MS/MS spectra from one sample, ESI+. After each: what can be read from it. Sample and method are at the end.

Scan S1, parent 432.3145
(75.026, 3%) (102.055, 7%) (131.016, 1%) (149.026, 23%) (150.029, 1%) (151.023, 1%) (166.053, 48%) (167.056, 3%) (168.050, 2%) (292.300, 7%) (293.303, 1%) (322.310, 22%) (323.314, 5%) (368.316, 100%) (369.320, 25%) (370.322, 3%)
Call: Likely formula C23H45NO4S ([M+H]+, ion C23H46NO4S+). Eluted at 8.2 min.

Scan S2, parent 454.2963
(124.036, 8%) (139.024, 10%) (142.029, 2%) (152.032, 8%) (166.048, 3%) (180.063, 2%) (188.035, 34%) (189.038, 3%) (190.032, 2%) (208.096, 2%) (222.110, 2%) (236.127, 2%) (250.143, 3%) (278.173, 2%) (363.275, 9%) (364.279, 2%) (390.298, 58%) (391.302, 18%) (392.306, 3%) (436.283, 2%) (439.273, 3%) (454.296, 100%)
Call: Likely formula C23H45NO4S ([M+Na]+, ion C23H45NNaO4S+). Eluted at 8.2 min.

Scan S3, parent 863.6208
(75.026, 1%) (102.055, 1%) (120.046, 1%) (148.042, 1%) (149.026, 4%)(C5H9O3S+) (166.053, 100%)(C5H12NO3S+) (167.056, 6%) (168.049, 4%)(C4H10NO6+) (322.311, 4%) (368.316, 88%)(C22H42NO3+) (369.320, 22%) (370.322, 3%) (414.304, 8%) (415.308, 3%) (432.315, 75%)(C26H44N2OS+•) (433.319, 20%) (434.316, 5%) (435.315, 1%) (454.296, 1%)
Call: Likely formula C23H45NO4S ([2M+H]+, ion C46H91N2O8S2+). This ion alone may not settle the call. (p = 0.77). Eluted at 8.2 min.

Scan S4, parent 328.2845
(81.070, 12%)(C6H9+) (85.099, 9%) (90.054, 100%)(C3H8NO2+) (95.085, 20%)(C7H11+) (96.088, 7%) (109.100, 16%)(C8H13+) (110.106, 5%) (121.101, 7%)(C9H13+) (123.116, 10%)(C9H15+) (171.118, 6%)
Call: Likely formula C19H37NO3 ([M+H]+, ion C19H38NO3+). Class: Carboxylic acids and derivatives. (p = 0.96). Eluted at 8.2 min.
Candidates for C19H37NO3 [M+H]+, with the chance of each: Ala-C16:0, CCCCCCCCCCCCCCCC(=O)NC(C)C(=O)O (30%); other (70%)

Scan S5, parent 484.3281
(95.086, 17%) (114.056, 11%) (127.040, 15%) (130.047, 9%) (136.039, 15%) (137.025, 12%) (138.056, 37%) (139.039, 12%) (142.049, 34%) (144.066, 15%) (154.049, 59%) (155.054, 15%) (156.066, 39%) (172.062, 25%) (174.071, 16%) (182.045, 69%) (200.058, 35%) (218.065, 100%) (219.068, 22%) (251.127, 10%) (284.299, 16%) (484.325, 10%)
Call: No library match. No confident formula. Fragments with one fitting formula: 154.049 C7H8NO3+, 139.039 C7H7O3+. Eluted at 8.3 min.

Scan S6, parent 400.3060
(81.070, 2%) (83.086, 2%) (85.101, 3%) (88.039, 39%)(C3H6NO2+) (89.042, 1%) (95.086, 7%)(C7H11+) (97.101, 2%) (109.100, 4%) (116.034, 36%)(C4H6NO3+) (117.037, 2%) (123.117, 2%) (134.044, 100%)(C4H8NO4+) (135.047, 5%) (137.132, 1%) (267.270, 2%) (284.295, 5%) (400.311, 2%)
Call: Likely formula C22H41NO5 ([M+H]+, ion C22H42NO5+). (p = 0.99). Eluted at 8.3 min.
Candidates for C22H41NO5 [M+H]+, with the chance of each: 2-(octadecanoylamino)butanedioic acid, CCCCCCCCCCCCCCCCCC(=O)NC(CC(=O)O)C(=O)O (30%); N,N-bis(2-hydroxyacetyl)-16-methylheptadecanamide, CC(C)CCCCCCCCCCCCCCC(=O)N(C(=O)CO)C(=O)CO (3%); other (67%)

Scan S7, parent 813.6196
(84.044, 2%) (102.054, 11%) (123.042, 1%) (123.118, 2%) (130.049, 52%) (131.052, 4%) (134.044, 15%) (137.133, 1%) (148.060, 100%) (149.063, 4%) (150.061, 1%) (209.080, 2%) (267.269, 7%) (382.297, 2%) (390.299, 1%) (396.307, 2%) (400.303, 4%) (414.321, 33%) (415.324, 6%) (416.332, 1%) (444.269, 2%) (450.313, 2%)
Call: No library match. No confident formula. Fragments with one fitting formula: 148.060 C5H10NO4+, 130.049 C5H8NO3+, 102.054 C4H8NO2+. Eluted at 8.3 min.

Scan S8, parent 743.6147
(88.039, 5%)(C3H6NO2+) (95.086, 1%) (97.100, 2%) (106.049, 100%)(C3H8NO3+) (107.053, 4%) (109.101, 1%) (120.065, 1%) (123.116, 1%) (137.132, 1%) (267.269, 8%) (268.272, 1%) (326.305, 1%) (354.301, 6%) (355.303, 2%) (372.311, 58%)(C21H42NO4+) (373.314, 14%) (374.316, 2%)
Call: Best ion formula, uncertain: C42H83N2O8+. This scan alone may not settle the call. (p = 0.57). Eluted at 8.4 min.

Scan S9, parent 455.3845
(86.060, 45%)(C4H8NO+) (87.044, 3%) (104.071, 5%)(C4H10NO2+) (112.079, 3%) (123.041, 2%) (123.081, 3%) (126.091, 4%)(C7H12NO+) (127.077, 3%) (153.101, 9%)(C8H13N2O+) (154.087, 16%)(C8H12NO2+) (155.088, 3%) (159.073, 2%) (170.083, 2%) (171.111, 28%)(C8H15N2O2+) (172.096, 100%)(C8H14NO3+) (173.099, 10%) (189.123, 4%) (209.078, 3%) (223.093, 2%) (352.326, 5%) (390.297, 3%) (455.385, 6%)(precursor)
Call: Best ion formula, uncertain: C26H51N2O4+. (p = 0.83). Eluted at 8.4 min.

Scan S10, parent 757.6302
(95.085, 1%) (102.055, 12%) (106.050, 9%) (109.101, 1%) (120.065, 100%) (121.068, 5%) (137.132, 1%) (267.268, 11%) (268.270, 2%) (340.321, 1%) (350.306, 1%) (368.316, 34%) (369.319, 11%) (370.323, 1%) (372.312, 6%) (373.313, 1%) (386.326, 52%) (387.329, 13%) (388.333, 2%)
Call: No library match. No confident formula. Fragments with one fitting formula: 120.065 C4H10NO3+, 106.050 C3H8NO3+, 102.055 C4H8NO2+. Eluted at 8.4 min.

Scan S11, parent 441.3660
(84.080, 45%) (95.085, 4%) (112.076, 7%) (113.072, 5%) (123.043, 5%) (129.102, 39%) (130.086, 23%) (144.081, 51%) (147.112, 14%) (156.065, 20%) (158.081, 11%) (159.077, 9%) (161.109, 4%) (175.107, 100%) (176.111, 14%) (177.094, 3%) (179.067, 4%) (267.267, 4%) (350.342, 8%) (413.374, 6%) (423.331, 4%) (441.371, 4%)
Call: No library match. No confident formula. Fragments with one fitting formula: 158.081 C7H12NO3+, 156.065 C7H10NO3+, 147.112 C6H15N2O2+, 130.086 C6H12NO2+, 129.102 C6H13N2O+, 84.080 C5H10N+. Often a marker: 84.080 (lysine or pipecolate immonium); isomers are possible. Eluted at 8.4 min.

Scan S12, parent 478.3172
(95.085, 5%)(C7H11+) (98.060, 5%)(C5H8NO+) (121.029, 3%) (123.042, 3%) (138.055, 5%)(C7H8NO2+) (139.038, 100%)(C7H7O3+) (140.042, 8%) (148.039, 20%)(C8H6NO2+) (149.024, 9%)(C8H5O3+) (151.038, 2%) (152.108, 2%) (166.049, 46%)(C8H8NO3+) (167.054, 4%) (168.062, 4%) (177.017, 5%) (194.045, 35%)(C9H8NO4+) (195.029, 57%)(C9H7O5+) (196.030, 8%) (196.096, 3%) (212.055, 50%)(C9H10NO5+) (213.060, 8%) (284.295, 9%)
Call: Best ion formula, uncertain: C27H44NO6+. (p = 0.67). Eluted at 8.4 min.

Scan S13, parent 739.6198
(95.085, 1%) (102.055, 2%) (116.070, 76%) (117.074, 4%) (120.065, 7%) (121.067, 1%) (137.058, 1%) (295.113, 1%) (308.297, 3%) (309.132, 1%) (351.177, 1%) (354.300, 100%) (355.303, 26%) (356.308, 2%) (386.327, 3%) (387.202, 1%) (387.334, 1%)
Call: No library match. No confident formula. Fragments with one fitting formula: 120.065 C4H10NO3+, 116.070 C5H10NO2+. Eluted at 8.6 min.

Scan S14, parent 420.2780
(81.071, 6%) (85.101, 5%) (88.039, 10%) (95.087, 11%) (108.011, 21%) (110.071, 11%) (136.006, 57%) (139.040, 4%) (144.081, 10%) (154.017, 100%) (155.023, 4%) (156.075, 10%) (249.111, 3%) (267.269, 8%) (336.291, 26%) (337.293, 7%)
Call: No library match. No confident formula. Fragments with one fitting formula: 144.081 C10H10N+, 110.071 C5H8N3+, 88.039 C3H6NO2+. Eluted at 8.6 min.

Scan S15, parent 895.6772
(136.075, 33%)(C8H10NO+) (137.079, 3%) (165.054, 17%)(C9H9O3+) (166.058, 2%) (182.081, 100%)(C9H12NO3+) (183.084, 11%) (267.269, 1%) (402.337, 3%) (430.332, 1%) (448.343, 31%)(C27H46NO4+) (449.346, 9%) (450.349, 1%)
Call: [2M+H]+ of C27H45NO4; probably N-Stearoyl tyrosine, CCCCCCCCCCCCCCCCCC(=O)NC(Cc1ccc(O)cc1)C(=O)O or a near isomer. Class: Carboxylic acids and derivatives. This ion alone may not settle the call. (p = 0.78). Eluted at 8.6 min.

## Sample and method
Acquired on: maXis
Material: synthetic N-acyl amide mixture from C18:0 fatty acid
Run type: standard
Method: LC-MS/MS positive mode, maXis Q-ToF
Title: Synthetic mixtures of acyl amides
Accession: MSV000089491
